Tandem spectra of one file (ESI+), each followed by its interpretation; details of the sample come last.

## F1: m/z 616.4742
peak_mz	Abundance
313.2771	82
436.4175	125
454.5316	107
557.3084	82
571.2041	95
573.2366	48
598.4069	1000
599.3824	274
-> Best ion formula, uncertain: C34H66NO8+. Some main peaks are unassigned, so the spectrum may be mixed. Elutes at 1934 s.

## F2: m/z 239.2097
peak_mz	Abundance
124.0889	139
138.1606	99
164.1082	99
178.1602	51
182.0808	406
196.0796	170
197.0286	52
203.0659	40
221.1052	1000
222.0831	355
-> Ion formula C14H27N2O+; adduct and structure open. This scan alone may not settle the call. Some main peaks are unassigned, so the spectrum may be mixed. Elutes at 1980 s.

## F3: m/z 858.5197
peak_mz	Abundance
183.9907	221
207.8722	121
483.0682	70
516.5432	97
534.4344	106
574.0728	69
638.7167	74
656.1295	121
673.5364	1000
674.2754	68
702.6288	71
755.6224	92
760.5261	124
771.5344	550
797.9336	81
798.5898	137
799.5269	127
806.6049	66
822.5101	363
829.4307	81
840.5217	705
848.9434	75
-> Best ion formula, uncertain: C46H78NNaO10P+. Another ion of the same compound would help confirm this. Elutes at 1902 s.

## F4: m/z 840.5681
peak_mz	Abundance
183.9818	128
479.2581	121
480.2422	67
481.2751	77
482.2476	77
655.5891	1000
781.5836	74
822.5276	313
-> Best ion formula, uncertain: C46H83NO10P+. Elutes at 1851 s.

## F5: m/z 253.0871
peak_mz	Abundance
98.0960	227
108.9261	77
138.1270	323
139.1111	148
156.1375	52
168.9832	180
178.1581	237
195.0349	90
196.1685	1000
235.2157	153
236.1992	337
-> By mass alone: 139.1111 C9H15O+. Elutes at 1989 s.

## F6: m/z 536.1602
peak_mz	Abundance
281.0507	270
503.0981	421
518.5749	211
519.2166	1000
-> Likely siloxane background ion. This scan alone may not settle the call. Elutes at 1871 s.

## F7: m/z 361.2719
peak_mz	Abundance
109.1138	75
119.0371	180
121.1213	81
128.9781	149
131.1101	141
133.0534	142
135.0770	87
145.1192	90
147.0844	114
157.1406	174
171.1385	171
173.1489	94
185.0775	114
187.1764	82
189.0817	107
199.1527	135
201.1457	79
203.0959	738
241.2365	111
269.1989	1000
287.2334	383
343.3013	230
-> Ion formula C23H37O3+; adduct and structure open. This scan alone may not settle the call. Some main peaks are unassigned, so the spectrum may be mixed. Elutes at 2024 s.

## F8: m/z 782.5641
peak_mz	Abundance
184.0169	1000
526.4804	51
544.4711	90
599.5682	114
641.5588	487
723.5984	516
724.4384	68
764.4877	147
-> Fragments: 641.5588 C39H78O4P+, 544.4711 C35H62NO3+, 526.4804 C32H64NO4+. Best ion formula, uncertain: C44H81NO8P+. Elutes at 2033 s.

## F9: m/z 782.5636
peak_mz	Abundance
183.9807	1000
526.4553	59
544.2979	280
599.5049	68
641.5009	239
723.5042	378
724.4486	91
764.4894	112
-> Best ion formula, uncertain: C44H81NO8P+. Elutes at 1959 s.

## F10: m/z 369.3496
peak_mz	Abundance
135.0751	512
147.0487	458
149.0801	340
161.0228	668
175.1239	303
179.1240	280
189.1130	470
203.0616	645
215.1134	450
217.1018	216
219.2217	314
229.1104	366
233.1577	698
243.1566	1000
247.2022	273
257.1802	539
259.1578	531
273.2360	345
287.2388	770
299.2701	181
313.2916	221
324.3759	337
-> Best ion formula, uncertain: C27H45+. This scan alone may not settle the call. Some main peaks are unassigned, so the spectrum may be mixed. Elutes at 2021 s.

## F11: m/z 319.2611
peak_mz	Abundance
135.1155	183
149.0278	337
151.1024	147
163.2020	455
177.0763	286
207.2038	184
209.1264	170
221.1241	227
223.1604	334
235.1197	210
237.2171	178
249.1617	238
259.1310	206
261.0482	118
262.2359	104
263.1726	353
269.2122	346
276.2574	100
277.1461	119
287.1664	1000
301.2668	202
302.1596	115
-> Best ion formula, uncertain: C21H35O2+. Some main peaks are unassigned, so the spectrum may be mixed. Elutes at 1830 s.

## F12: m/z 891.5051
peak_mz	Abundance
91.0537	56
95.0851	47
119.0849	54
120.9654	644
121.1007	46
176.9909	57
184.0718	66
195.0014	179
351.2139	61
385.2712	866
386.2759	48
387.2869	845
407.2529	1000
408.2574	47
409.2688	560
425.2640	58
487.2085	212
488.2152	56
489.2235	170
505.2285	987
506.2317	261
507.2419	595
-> Likely formula C50H77O10P ([M+Na]+, ion C50H77NaO10P+). Class: Glycerophospholipids. Elutes at 2051 s.

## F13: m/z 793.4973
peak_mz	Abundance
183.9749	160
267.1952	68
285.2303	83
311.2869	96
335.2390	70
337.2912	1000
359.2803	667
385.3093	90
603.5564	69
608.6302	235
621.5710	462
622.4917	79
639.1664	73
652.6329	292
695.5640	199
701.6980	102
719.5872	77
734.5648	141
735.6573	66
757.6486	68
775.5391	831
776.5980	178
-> Best ion formula, uncertain: C44H74O10P+. Another ion of the same compound would help confirm this. Some main peaks are unassigned, so the spectrum may be mixed. Elutes at 1941 s.

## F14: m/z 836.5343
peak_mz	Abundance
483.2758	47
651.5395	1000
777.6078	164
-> Best ion formula, uncertain: C46H79NO10P+. This scan alone may not settle the call. Elutes at 1921 s.
Chance of each structure for C46H78NO10P [M+H]+: CCCc1oc(CCCCCCCCC(=O)OCC(COP(=O)([O-])OCC[N+](C)(C)C)OC(=O)CCCC=CCC=CCC=CCC=CCCCCCO)c(C)c1C, p=0.06; CCCc1oc(CCCCCCCCC(=O)OC(COC(=O)CCCC=CCC=CCC=CCC=CCCCCCO)COP(=O)([O-])OCC[N+](C)(C)C)c(C)c1C, p=0.03; none of these, p=0.91

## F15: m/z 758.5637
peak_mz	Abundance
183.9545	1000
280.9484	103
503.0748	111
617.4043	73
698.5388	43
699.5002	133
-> Best ion formula, uncertain: C42H81NO8P+. Class: Glycerophospholipids. Elutes at 1926 s.

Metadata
Species: Mus musculus
Material: lung
Method: LC-MS/MS lipidomics, HSS T3 column, Velos Orbitrap, positive mode
Strain: C57BL/6J
Dataset: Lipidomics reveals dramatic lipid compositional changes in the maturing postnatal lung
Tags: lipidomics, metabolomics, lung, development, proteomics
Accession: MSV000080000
